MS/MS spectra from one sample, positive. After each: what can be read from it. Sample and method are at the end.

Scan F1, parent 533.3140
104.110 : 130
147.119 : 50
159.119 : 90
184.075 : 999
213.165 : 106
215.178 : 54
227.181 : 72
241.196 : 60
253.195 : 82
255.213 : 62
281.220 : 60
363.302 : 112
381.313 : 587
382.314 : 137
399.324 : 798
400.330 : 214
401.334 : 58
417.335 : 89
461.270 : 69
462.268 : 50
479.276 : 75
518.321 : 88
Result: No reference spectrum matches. No formula scored well. Observed at 4.9 min.

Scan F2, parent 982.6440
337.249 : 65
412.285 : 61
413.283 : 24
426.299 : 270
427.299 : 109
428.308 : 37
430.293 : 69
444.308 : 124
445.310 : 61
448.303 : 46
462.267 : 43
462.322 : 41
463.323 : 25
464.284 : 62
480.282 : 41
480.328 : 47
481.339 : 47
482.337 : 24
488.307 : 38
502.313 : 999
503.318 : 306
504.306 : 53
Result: Tentative composition C54H90N2NaO12+. The selected precursor is its M+1 isotope peak. (p = 0.77). Observed at 4.9 min.

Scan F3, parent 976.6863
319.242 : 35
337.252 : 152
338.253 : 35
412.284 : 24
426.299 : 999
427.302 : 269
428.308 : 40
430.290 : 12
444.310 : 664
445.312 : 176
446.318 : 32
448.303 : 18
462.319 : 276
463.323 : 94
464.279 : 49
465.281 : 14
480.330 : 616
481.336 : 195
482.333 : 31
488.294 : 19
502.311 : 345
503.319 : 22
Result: Tentative composition C54H94N3O12+. Another ion of the same compound would help confirm this. (p = 0.74). Observed at 4.9 min.

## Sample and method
Source given for the study: animalia
Acquired on: maXis
Preparation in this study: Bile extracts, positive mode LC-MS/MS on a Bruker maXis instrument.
Material: bile
Method: positive mode LC-MS/MS, maXis
Dataset: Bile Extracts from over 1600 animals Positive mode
